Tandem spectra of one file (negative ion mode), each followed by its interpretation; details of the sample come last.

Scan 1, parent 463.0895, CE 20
101.0260 | 7%
120.0231 | 6%
131.0575 | 4%
135.0498 | 5%
149.0279 | 3%
151.0031 | 6%
163.0092 | 4%
164.0125 | 3%
178.9900 | 7%
202.0571 | 3%
203.0197 | 4% [C7H7O7-]
212.0472 | 3%
213.0329 | 4%
217.0537 | 4%
229.0518 | 4%
243.0302 | 19% [C13H7O5-]
245.0439 | 4%
246.0523 | 4%
254.0326 | 6%
255.0029 | 3%
255.0361 | 56% [C7H11O10-]
256.0402 | 5%
267.0230 | 4%
271.0229 | 76%
271.1273 | 3%
272.0175 | 9%
272.0364 | 5%
283.0331 | 7%
300.0106 | 74% [C11H8O10-•]
300.0302 | 100%
301.0328 | 84% [C15H9O7-]
301.1586 | 4%
302.0332 | 28%
331.1860 | 4%
422.1892 | 3%
434.0837 | 6%
Identity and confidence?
Composition C21H19O12-; not identified further. Likely class: Flavonoids. RT 19 s.

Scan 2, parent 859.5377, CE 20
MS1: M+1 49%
152.9954 | 10% [C3H6O5P-]
153.1460 | 3%
222.9978 | 4%
241.0149 | 13%
242.0234 | 2%
259.0233 | 1%
277.2008 | 1%
279.2328 | 28% [C18H31O2-]
280.2329 | 2%
280.2495 | 2%
281.2457 | 45%
282.2403 | 5%
282.2588 | 3%
297.0364 | 1%
315.0440 | 1%
415.2289 | 2% [C28H31O3-]
417.2354 | 9%
418.2497 | 3%
579.3009 | 7%
580.3052 | 4%
597.3134 | 4%
598.2974 | 2%
692.5118 | 1%
859.5342 | 100% [precursor]
Annotation?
Composition C45H80O13P-; not identified further. Likely class: Glycerophospholipids. RT 230 s.

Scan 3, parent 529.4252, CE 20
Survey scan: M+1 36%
105.0315 | 2%
105.0367 | 5%
107.0512 | 2% [C7H7O-]
125.0298 | 2%
133.0361 | 1%
151.0396 | 19% [C8H7O3-]
395.3893 | 37% [C26H51O2-]
395.4218 | 3%
396.3019 | 1%
396.3979 | 14%
397.3854 | 1%
484.4518 | 2%
489.4720 | 1%
529.4240 | 100% [precursor]
Annotation?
C34H57O4-; most likely C34H58O4 as [M-H]-. No structure assigned. RT 306 s.
Candidates for C34H58O4 [M-H]-, with the chance of each: CCCCCCCCCCCCCCCCCCCCCCCCCC(=O)OC(=O)Cc1ccc(O)cc1 (in silico), p=0.13 | something else, p=0.87

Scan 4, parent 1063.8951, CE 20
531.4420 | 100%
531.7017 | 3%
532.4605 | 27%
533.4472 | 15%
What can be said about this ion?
Ion formula probably C68H119O8-. Another ion of the same compound would help confirm this. Much of the strong signal is not assigned to this ion. RT 334 s.

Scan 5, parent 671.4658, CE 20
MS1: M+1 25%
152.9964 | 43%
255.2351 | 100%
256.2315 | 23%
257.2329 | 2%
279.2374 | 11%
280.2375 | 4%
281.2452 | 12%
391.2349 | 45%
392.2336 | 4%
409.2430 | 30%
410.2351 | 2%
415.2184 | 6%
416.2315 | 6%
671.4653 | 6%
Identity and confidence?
Ion formula probably C37H68O8P-. This spectrum alone may not be enough to confirm it. RT 292 s.

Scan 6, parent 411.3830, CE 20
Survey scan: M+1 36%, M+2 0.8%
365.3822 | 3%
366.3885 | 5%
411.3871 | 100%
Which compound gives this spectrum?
Composition C26H51O3-; not identified further. Likely class: Fatty Acyls. RT 215 s.

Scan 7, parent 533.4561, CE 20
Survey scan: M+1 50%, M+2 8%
419.4457 | 4%
420.4186 | 3%
422.4435 | 1%
429.3909 | 1%
445.4395 | 2%
446.4483 | 1%
447.4167 | 1%
449.4386 | 8% [C30H57O2- loss of C4H4O2]
457.4507 | 1%
459.4449 | 2%
459.4812 | 1%
461.4820 | 2%
463.4647 | 1%
469.4377 | 1%
487.4358 | 3%
489.4697 | 53% [C33H61O2- loss of CO2]
490.4717 | 22%
491.4009 | 4%
491.4492 | 4% [C32H59O3- loss of C2H2O]
491.4831 | 2%
492.4380 | 3%
492.4624 | 3%
533.4574 | 100% [precursor]
What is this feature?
C34H61O4-; most likely C34H62O4 as [M-H]-. No structure assigned. RT 253 s.

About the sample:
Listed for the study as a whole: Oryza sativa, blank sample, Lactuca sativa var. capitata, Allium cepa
Instrument: Waters Xevo G2 Q-Tof
This injection: organism: Glehnia littoralis; tissue: flower bud, flower
Dataset: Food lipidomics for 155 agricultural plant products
